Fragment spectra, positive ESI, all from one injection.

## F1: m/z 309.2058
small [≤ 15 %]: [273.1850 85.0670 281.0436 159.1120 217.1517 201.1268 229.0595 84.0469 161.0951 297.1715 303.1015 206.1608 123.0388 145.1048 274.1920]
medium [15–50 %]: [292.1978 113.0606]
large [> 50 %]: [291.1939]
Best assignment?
C18H29O4+; most likely C18H28O4 as [M+H]+. No structure assigned. Retention 5.4 min.
Peak formulas, by exact mass: 291.1939: C18H27O3+; 273.1850: C18H25O2+; 113.0606: C6H9O2+

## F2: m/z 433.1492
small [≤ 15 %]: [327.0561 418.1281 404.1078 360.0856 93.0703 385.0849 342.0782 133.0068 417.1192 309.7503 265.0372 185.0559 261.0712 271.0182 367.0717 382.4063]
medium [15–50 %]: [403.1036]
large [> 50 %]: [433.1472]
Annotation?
C22H25O9+; most likely C22H24O9 as [M+H]+. No structure assigned. Class: Flavonoids. Retention 5.5 min.
Structure candidates for C22H24O9 [M+H]+, most likely first: 0.07 Agecorynin C, COc1cc(OC)c(-c2cc(=O)c3c(OC)c(OC)c(OC)c(OC)c3o2)cc1OC; 0.06 COc1cc(-c2oc3c(OC)c(OC)cc(OC)c3c(=O)c2OC)cc(OC)c1OC; 0.87 other
Peak formulas, by exact mass: 433.1472: precursor; 417.1192: C21H21O9+; 403.1036: C20H19O9+; 93.0703: C7H9+

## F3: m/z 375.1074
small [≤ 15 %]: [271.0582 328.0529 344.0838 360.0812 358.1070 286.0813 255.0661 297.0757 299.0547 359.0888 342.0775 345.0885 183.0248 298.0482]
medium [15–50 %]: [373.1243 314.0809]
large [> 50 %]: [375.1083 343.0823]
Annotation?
C19H19O8+; most likely C19H18O8 as [M+H]+. No structure assigned. A better scan would help confirm this. Retention 5.7 min.
Peak formulas, by exact mass: 375.1083: precursor; 343.0823: C18H15O7+; 299.0547: C16H11O6+; 297.0757: C17H13O5+; 271.0582: C15H11O5+; 255.0661: C15H11O4+

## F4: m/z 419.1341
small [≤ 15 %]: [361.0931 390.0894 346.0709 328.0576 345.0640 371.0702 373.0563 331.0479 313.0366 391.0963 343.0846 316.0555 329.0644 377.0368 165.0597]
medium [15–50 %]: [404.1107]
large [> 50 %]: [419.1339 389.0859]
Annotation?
[M+H]+ of C21H22O9; a weak lead is 7-Hydroxy-3,3',4',5,6,8-hexamethoxyflavone, COc1ccc(-c2oc3c(OC)c(O)c(OC)c(OC)c3c(=O)c2OC)cc1OC or something close to it. Class: Flavonoids. Retention 5.7 min.
Structure candidates for C21H22O9 [M+H]+, most likely first: 0.30 COc1ccc(-c2oc3c(OC)c(OC)c(OC)c(O)c3c(=O)c2OC)cc1OC; 0.07 Natsudaidain, COc1ccc(-c2oc3c(OC)c(OC)c(OC)c(OC)c3c(=O)c2O)cc1OC; 0.05 7-Hydroxy-3,3',4',5,6,8-hexamethoxyflavone, COc1ccc(-c2oc3c(OC)c(O)c(OC)c(OC)c3c(=O)c2OC)cc1OC; 0.03 Gardenin A, COc1cc(-c2cc(=O)c3c(O)c(OC)c(OC)c(OC)c3o2)cc(OC)c1OC; 0.55 other
Peak formulas, by exact mass: 419.1339: precursor; 389.0859: C19H17O9+; 361.0931: C18H17O8+; 329.0644: C17H13O7+

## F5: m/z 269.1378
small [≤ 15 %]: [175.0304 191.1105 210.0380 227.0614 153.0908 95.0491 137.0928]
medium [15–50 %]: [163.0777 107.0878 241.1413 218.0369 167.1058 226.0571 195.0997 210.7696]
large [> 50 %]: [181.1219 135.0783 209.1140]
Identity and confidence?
The ion is C14H21O5+. A better scan would help confirm this. Much of the strong signal is not assigned to this ion. Retention 5.7 min.

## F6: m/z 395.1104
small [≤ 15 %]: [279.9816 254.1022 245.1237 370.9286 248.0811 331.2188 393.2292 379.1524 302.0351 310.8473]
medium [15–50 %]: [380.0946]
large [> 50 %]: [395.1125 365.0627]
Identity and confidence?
The ion is C20H20NaO7+. A better scan would help confirm this. Retention 5.7 min.

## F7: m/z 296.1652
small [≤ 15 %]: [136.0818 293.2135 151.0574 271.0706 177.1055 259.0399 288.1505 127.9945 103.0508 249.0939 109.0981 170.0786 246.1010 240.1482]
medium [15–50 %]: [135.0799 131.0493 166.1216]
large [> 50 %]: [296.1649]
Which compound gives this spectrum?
C19H22NO2+; most likely C19H21NO2 as [M+H]+. No structure assigned. Retention 5.8 min.

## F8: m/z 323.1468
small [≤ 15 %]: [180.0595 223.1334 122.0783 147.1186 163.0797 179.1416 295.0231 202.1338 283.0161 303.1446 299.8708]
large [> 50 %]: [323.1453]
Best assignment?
The ion is C15H24NaO6+. This ion alone may not settle the call. Retention 5.8 min.

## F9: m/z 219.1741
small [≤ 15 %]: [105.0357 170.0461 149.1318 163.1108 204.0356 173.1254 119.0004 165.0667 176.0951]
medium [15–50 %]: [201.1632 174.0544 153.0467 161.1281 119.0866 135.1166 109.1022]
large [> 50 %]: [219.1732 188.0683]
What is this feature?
Tentative composition C15H23O+. Much of the strong signal is not assigned to this ion. Retention 5.8 min.

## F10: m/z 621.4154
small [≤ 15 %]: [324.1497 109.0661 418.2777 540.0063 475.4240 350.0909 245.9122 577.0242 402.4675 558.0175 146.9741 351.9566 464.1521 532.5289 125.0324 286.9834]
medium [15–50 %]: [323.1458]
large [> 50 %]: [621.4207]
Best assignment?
Tentative composition C30H62NaO11+. This ion alone may not settle the call. Retention 5.9 min.

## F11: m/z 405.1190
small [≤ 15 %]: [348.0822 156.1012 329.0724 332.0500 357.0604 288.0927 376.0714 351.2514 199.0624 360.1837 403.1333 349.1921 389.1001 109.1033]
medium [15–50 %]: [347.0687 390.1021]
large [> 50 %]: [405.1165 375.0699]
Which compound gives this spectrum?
C20H21O9+; most likely C20H20O9 as [M+H]+. No structure assigned. Retention 6.0 min.

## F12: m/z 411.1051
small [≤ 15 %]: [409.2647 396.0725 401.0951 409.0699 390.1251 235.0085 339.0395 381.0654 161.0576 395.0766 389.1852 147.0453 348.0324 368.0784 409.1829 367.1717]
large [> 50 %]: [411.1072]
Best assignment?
The ion is C20H20NaO8+. A better scan would help confirm this. Retention 6.0 min.

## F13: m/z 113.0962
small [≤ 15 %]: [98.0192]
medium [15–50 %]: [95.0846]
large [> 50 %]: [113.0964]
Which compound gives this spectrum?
C7H13O+; most likely C7H12O as [M+H]+. No structure assigned. Class: Organooxygen compounds. A better scan would help confirm this. Retention 6.1 min.
Structure candidates for C7H12O [M+H]+, most likely first: 0.30 2-methylcyclohexanone, CC1CCCCC1=O; 0.20 5-Methyl-5-hexen-2-one, C=C(C)CCC(C)=O; 0.05 2,2-dimethyl-5-methylideneoxolane, C=C1CCC(C)(C)O1; 0.45 other
Peak formulas, by exact mass: 113.0964: precursor; 95.0846: C7H11+

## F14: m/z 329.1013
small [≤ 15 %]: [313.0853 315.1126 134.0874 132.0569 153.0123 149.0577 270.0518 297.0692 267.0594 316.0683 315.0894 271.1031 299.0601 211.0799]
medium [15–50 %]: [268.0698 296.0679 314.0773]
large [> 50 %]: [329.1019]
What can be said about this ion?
C18H17O6+; most likely C18H16O6 as [M+H]+. No structure assigned. Retention 6.1 min.
Structure candidates for C18H16O6 [M+H]+, most likely first: 0.10 5-Hydroxy-6,7,4'-trimethoxyisoflavone, COc1ccc(-c2coc3cc(OC)c(OC)c(O)c3c2=O)cc1; 0.06 COc1ccc(C=C2Oc3cc(O)ccc3C2=O)c(OC)c1OC; 0.05 4-(4-hydroxyphenyl)-5,6,7-trimethoxychromen-2-one, COc1cc2oc(=O)cc(-c3ccc(O)cc3)c2c(OC)c1OC; 0.05 COc1cc(-c2cc(=O)oc3cc(O)ccc23)cc(OC)c1OC; 0.05 Exostemin, COc1ccc(-c2cc(=O)oc3c(O)c(OC)cc(OC)c23)cc1; 0.69 other
Peak formulas, by exact mass: 329.1019: precursor; 149.0577: C9H9O2+

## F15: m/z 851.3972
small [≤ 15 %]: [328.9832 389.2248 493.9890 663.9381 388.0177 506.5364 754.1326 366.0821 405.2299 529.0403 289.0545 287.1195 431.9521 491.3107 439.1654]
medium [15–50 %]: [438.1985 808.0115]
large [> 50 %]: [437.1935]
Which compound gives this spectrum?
Tentative composition C48H60NaO12+. A better scan would help confirm this. Retention 6.2 min.
Peak formulas, by exact mass: 529.0403: C25H14NaO12+

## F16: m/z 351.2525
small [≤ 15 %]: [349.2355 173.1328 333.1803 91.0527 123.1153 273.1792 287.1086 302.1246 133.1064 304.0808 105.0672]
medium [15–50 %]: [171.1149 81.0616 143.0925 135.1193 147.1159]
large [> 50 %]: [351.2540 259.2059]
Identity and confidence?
Tentative composition C21H35O4+. Retention 6.3 min.

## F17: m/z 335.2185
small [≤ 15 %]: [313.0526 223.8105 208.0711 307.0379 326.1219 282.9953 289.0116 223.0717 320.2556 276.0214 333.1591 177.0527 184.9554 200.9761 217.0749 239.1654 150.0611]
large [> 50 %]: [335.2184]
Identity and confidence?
Tentative composition C18H32NaO4+. A better scan would help confirm this. Retention 6.4 min.

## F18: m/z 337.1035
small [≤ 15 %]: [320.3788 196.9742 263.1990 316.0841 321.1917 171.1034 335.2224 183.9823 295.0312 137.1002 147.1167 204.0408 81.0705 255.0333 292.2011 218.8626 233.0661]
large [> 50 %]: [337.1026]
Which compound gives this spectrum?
Tentative composition C18H18NaO5+. This ion alone may not settle the call. Retention 6.4 min.

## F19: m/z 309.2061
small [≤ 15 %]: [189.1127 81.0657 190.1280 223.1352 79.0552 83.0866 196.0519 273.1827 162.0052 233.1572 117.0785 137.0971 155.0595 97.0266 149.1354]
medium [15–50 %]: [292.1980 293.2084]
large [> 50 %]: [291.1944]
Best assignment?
Tentative composition C18H29O4+. Retention 6.5 min.
Peak formulas, by exact mass: 291.1944: C18H27O3+; 273.1827: C18H25O2+; 189.1127: C9H17O4+; 137.0971: C9H13O+; 97.0266: C5H5O2+; 83.0866: C6H11+; 79.0552: C6H7+

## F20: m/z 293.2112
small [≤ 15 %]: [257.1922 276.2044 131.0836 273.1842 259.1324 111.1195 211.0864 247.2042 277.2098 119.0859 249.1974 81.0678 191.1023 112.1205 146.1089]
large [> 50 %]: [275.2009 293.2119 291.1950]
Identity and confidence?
C18H29O3+; most likely C18H28O3 as [M+H]+. No structure assigned. Retention 6.5 min.
Peak formulas, by exact mass: 293.2119: precursor; 275.2009: C18H27O2+; 131.0836: C10H11+

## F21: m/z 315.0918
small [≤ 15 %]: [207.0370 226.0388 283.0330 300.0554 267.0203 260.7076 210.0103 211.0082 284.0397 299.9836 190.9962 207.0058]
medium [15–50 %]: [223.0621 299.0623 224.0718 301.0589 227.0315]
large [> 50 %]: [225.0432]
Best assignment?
Likely siloxane background ion. A better scan would help confirm this. Retention 6.6 min.

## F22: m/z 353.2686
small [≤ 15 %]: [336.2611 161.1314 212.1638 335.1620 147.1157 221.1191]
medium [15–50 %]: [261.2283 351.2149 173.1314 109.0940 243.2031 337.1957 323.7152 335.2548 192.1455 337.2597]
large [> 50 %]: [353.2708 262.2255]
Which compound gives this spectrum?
Tentative composition C21H37O4+. A better scan would help confirm this. Much of the strong signal is not assigned to this ion. Retention 6.7 min.

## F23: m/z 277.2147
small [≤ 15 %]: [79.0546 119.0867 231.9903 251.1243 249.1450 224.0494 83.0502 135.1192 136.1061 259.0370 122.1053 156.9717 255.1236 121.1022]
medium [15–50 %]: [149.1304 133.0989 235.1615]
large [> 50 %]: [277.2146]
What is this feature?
The ion is C18H29O2+. A better scan would help confirm this. Retention 6.8 min.

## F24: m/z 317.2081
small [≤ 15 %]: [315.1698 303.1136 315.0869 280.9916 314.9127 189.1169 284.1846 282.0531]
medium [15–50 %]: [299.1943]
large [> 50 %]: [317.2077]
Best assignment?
Tentative composition C20H29O3+. A better scan would help confirm this. Retention 6.8 min.

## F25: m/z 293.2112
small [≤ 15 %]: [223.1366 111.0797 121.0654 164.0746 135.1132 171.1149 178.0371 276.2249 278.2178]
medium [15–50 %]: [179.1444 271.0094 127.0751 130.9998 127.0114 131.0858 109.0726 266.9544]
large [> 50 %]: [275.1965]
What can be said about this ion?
The ion is C18H29O3+. A better scan would help confirm this. Much of the strong signal is not assigned to this ion. Retention 7.1 min.

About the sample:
Source: Citrus sinensis
Acquired on: maXis 4G
Material: leaf
Extract: ethanol (100%)
Project: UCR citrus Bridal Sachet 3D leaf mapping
Tags: citrus, orange, HLB, greening, leaf
Accession: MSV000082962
